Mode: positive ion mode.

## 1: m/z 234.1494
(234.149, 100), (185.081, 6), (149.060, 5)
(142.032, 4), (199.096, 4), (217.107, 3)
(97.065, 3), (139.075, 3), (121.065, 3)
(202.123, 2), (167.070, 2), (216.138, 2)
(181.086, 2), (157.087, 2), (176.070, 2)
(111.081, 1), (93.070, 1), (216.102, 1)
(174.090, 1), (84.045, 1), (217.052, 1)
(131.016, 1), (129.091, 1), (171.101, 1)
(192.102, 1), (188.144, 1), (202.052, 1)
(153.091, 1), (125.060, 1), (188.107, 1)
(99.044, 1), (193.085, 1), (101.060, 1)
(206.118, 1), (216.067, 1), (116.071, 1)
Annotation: Best ion formula, uncertain: C14H20NO2+. Elutes at 3.9 min.
Fragment ions: 84.045 = C4H6NO+ | 93.070 = C7H9+ | 97.065 = C6H9O+ | 99.044 = C5H7O2+ | 101.060 = C5H9O2+ | 111.081 = C7H11O+ | 116.071 = C5H10NO2+ | 121.065 = C8H9O+ | 125.060 = C7H9O2+ | 129.091 = C7H13O2+ | 139.075 = C8H11O2+ | 149.060 = C9H9O2+ | 153.091 = C9H13O2+ | 176.070 = C10H10NO2+ | 188.107 = C12H14NO+ | 188.144 = C13H18N+ | 192.102 = C11H14NO2+ | 202.123 = C13H16NO+ | 206.118 = C12H16NO2+ | 216.138 = C14H18NO+ | 234.149 = C14H20NO2+ precursor

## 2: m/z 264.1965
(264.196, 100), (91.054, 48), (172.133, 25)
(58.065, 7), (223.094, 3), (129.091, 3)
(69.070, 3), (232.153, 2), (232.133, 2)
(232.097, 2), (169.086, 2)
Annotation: C16H26NO2+; most likely C16H26NO2 as [M]+. No structure assigned. Elutes at 4.0 min.
Ranked candidates: 21% COC(=O)CCCCC[N+](C)(C)Cc1ccccc1 as [M]+ (in silico) | 9% methyl 6-[benzyl(ethyl)amino]hexanoate, CCN(CCCCCC(=O)OC)Cc1ccccc1 as [M+H]+ | 70% not listed
Fragment ions: 58.065 = C3H8N+ | 69.070 = C5H9+ | 91.054 = C7H7+ | 129.091 = C7H13O2+ | 172.133 = C9H18NO2+ | 264.196 = C16H26NO2+ precursor

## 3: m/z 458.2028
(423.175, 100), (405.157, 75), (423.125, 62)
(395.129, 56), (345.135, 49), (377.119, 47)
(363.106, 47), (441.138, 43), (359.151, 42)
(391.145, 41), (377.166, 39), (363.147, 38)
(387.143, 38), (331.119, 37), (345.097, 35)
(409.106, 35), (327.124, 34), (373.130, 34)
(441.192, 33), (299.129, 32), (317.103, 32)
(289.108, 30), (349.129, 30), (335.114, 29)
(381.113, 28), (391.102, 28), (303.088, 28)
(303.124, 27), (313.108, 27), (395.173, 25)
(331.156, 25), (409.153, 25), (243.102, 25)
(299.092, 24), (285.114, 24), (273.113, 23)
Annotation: C21H32NO10+; most likely C21H28O10 as [M+NH4]+. No structure assigned. Elutes at 4.2 min.

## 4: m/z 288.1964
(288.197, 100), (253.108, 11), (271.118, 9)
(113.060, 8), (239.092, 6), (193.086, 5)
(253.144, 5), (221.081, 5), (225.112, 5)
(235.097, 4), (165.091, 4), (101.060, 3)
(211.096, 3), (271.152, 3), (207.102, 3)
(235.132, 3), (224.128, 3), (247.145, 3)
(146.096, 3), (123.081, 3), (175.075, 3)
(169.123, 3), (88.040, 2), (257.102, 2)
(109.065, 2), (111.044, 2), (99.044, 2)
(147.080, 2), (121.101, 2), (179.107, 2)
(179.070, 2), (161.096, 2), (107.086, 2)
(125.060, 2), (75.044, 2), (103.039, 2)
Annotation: Best ion formula, uncertain: C18H26NO2+. Elutes at 4.4 min.

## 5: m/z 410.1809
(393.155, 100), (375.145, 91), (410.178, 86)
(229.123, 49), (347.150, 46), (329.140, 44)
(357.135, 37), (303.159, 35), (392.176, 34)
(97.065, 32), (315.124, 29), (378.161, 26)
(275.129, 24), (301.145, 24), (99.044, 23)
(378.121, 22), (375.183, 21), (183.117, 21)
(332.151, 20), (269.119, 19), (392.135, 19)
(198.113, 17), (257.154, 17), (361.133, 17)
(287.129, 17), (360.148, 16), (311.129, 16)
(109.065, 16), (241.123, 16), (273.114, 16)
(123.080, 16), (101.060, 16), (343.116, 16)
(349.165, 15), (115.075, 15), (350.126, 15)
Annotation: Fragments with one fitting formula: 115.075 C6H11O2+, 109.065 C7H9O+, 101.060 C5H9O2+, 99.044 C5H7O2+, 97.065 C6H9O+. Ranked ion formulas (unconfirmed): C20H28NO8+ 0.27. Elutes at 4.5 min.

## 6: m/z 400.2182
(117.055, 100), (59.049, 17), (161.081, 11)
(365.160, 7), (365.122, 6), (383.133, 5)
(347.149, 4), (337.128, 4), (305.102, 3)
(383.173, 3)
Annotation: Tentatively COC(=O)COCCOCCOCCOCCOCCOCC(=O)OC or a related isomer (C16H30O10, [M+NH4]+). Likely class: Carboxylic acids and derivatives. Elutes at 4.5 min.
Ranked candidates for C16H30O10 [M+NH4]+: 7% COC(=O)COCCOCCOCCOCCOCCOCC(=O)OC | 7% O=C(O)CCOCCOCCOCCOCCOCCOCCC(=O)O | 86% not listed
Fragment ions: 59.049 = C3H7O+ | 117.055 = C5H9O3+ | 161.081 = C7H13O4+

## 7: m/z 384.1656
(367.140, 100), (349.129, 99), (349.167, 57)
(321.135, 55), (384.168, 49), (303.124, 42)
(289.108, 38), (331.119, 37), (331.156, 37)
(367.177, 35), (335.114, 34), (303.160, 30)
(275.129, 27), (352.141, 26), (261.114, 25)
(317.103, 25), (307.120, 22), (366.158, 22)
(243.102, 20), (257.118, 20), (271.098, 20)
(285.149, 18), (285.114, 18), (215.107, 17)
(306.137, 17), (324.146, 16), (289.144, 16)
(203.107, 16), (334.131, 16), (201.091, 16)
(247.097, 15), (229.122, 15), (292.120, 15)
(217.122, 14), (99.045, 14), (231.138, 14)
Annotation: C18H26NO8+; most likely C18H22O8 as [M+NH4]+. No structure assigned. Elutes at 4.6 min.

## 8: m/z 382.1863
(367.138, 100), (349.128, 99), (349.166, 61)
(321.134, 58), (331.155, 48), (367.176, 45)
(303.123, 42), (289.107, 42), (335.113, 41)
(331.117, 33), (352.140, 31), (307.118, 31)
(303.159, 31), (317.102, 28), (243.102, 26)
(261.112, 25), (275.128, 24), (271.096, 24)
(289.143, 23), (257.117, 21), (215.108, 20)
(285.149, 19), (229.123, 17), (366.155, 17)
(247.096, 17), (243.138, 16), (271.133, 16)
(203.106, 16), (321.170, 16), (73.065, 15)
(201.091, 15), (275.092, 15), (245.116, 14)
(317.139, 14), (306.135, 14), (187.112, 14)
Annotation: Best ion formula, uncertain: C19H28NO7+. Elutes at 4.8 min.
Fragment ions: 73.065 = C4H9O+ | 187.112 = C13H15O+ | 201.091 = C13H13O2+ | 203.106 = C13H15O2+ | 215.108 = C14H15O2+ | 229.123 = C15H17O2+ | 243.138 = C16H19O2+ | 247.096 = C14H15O4+ | 257.117 = C16H17O3+ | 261.112 = C15H17O4+ | 271.096 = C16H15O4+ | 271.133 = C17H19O3+ | 275.128 = C16H19O4+ | 285.149 = C18H21O3+ | 289.107 = C16H17O5+ | 289.143 = C17H21O4+ | 303.123 = C17H19O5+ | 303.159 = C18H23O4+ | 307.118 = C16H19O6+ | 317.139 = C18H21O5+ | 321.134 = C17H21O6+ | 321.170 = C18H25O5+ | 352.140 = C17H22NO7+ | 366.155 = C18H24NO7+

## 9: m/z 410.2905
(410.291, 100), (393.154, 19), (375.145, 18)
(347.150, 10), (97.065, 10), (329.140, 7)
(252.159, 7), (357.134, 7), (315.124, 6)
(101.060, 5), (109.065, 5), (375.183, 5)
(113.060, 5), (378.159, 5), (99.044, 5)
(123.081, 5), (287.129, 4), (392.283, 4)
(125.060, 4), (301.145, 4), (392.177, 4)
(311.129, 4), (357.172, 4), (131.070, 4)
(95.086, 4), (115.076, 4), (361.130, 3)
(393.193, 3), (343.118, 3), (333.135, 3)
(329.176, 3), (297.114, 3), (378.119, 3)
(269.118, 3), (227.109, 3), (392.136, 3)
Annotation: Best ion formula, uncertain: C23H40NO5+. Elutes at 4.8 min.

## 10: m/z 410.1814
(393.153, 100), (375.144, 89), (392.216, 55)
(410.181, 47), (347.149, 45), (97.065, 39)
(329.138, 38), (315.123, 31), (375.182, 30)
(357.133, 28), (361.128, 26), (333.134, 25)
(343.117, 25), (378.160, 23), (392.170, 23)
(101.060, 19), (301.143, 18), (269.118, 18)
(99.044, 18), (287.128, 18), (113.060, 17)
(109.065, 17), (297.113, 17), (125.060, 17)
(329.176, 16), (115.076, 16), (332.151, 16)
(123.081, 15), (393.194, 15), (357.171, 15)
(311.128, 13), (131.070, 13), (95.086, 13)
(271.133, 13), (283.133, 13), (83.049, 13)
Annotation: Composition C20H28NO8+; not identified further. Elutes at 5.0 min.
Fragment ions: 83.049 = C5H7O+ | 95.086 = C7H11+ | 97.065 = C6H9O+ | 99.044 = C5H7O2+ | 101.060 = C5H9O2+ | 109.065 = C7H9O+ | 113.060 = C6H9O2+ | 115.076 = C6H11O2+ | 125.060 = C7H9O2+ | 131.070 = C6H11O3+ | 269.118 = C17H17O3+ | 271.133 = C17H19O3+ | 283.133 = C18H19O3+ | 287.128 = C17H19O4+ | 297.113 = C18H17O4+ | 301.143 = C18H21O4+ | 311.128 = C19H19O4+ | 315.123 = C18H19O5+ | 329.138 = C19H21O5+ | 333.134 = C18H21O6+ | 343.117 = C19H19O6+ | 347.149 = C19H23O6+ | 357.133 = C20H21O6+ | 361.128 = C19H21O7+ | 375.144 = C20H23O7+ | 392.170 = C20H26NO7+ | 410.181 = C20H28NO8+ precursor

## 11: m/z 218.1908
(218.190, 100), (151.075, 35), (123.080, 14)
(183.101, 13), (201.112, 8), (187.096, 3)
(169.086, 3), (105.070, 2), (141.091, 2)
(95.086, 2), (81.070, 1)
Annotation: Fragments with one fitting formula: 105.070 C8H9+, 95.086 C7H11+. Elutes at 5.2 min.

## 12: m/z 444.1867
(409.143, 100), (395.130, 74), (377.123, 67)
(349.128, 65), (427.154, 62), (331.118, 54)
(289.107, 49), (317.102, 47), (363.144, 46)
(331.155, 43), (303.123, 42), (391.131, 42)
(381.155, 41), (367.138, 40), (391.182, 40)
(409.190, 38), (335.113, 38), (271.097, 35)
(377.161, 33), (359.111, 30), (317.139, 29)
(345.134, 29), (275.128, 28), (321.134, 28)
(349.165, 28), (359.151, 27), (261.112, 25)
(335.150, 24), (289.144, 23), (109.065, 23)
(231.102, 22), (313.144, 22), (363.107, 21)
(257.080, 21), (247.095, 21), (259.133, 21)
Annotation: C20H30NO10+; most likely C20H26O10 as [M+NH4]+. No structure assigned. Elutes at 5.3 min.
Fragment ions: 109.065 = C7H9O+ | 231.102 = C14H15O3+ | 259.133 = C16H19O3+ | 261.112 = C15H17O4+ | 275.128 = C16H19O4+ | 289.144 = C17H21O4+ | 303.123 = C17H19O5+ | 313.144 = C19H21O4+ | 317.102 = C17H17O6+ | 317.139 = C18H21O5+ | 321.134 = C17H21O6+ | 331.118 = C18H19O6+ | 331.155 = C19H23O5+ | 335.113 = C17H19O7+ | 335.150 = C18H23O6+ | 345.134 = C19H21O6+ | 349.128 = C18H21O7+ | 349.165 = C19H25O6+ | 363.107 = C18H19O8+ | 363.144 = C19H23O7+ | 367.138 = C18H23O8+ | 377.123 = C19H21O8+ | 381.155 = C19H25O8+

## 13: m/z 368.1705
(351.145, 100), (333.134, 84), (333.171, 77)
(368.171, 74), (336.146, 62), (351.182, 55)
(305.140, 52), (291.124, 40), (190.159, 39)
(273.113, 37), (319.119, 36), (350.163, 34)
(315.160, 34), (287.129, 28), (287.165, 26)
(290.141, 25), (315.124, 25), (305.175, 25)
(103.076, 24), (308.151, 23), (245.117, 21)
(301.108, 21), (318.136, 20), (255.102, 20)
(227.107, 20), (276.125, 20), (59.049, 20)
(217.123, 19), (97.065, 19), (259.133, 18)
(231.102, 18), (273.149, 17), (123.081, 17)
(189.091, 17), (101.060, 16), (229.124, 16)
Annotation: Best ion formula, uncertain: C18H26NO7+. A better scan would help confirm this. Elutes at 5.3 min.

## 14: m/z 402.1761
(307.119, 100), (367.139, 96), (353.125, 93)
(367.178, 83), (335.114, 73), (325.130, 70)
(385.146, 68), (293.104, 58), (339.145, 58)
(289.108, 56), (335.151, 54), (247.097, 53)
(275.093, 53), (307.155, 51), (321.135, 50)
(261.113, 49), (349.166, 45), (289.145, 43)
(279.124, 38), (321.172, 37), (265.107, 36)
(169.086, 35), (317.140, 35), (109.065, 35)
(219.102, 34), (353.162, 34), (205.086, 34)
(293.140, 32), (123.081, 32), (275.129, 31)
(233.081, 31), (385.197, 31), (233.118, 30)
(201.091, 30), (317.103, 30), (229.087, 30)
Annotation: Composition C18H28NO9+; not identified further. A better scan would help confirm this. Elutes at 5.5 min.

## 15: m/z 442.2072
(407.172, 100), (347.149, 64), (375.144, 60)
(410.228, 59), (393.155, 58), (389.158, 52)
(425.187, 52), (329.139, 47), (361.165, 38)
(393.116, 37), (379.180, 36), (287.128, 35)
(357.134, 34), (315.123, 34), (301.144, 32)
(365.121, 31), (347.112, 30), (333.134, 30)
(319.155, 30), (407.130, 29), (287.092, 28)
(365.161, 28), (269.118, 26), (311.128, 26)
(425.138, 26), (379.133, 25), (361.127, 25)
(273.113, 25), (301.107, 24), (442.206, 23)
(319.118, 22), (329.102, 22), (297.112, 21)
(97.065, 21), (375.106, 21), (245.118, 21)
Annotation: C21H32NO9+; most likely C21H28O9 as [M+NH4]+. No structure assigned. Elutes at 5.6 min.

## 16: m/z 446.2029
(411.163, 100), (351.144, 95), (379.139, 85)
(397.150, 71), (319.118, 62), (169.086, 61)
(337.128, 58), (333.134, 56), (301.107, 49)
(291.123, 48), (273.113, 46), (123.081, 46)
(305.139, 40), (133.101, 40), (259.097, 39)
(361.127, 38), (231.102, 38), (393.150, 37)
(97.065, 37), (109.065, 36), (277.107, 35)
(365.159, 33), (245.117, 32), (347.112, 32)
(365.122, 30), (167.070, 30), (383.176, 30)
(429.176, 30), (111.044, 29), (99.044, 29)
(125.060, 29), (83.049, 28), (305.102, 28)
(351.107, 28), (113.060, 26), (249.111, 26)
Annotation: C20H32NO10+; most likely C20H28O10 as [M+NH4]+. No structure assigned. Elutes at 5.6 min.
Fragment ions: 83.049 = C5H7O+ | 97.065 = C6H9O+ | 99.044 = C5H7O2+ | 109.065 = C7H9O+ | 111.044 = C6H7O2+ | 113.060 = C6H9O2+ | 125.060 = C7H9O2+ | 133.101 = C10H13+ | 167.070 = C9H11O3+ | 169.086 = C9H13O3+ | 231.102 = C14H15O3+ | 245.117 = C15H17O3+ | 249.111 = C14H17O4+ | 301.107 = C17H17O5+ | 305.139 = C17H21O5+ | 319.118 = C17H19O6+ | 333.134 = C18H21O6+ | 337.128 = C17H21O7+ | 347.112 = C18H19O7+ | 351.107 = C17H19O8+ | 351.144 = C18H23O7+ | 361.127 = C19H21O7+ | 365.159 = C19H25O7+ | 379.139 = C19H23O8+ | 397.150 = C19H25O9+ | 429.176 = C20H29O10+

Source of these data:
Listed for the study as a whole: environmental samples, Synechococcus
Instrument: Q Exactive
Sample metadata: material: marine DOM extract with 15 ug/mL algae extract added; method: positive mode, Q Exactive, MS2 DDA
Data set: DOM LCMS Interlab Ring Trial - Lab 2
MassIVE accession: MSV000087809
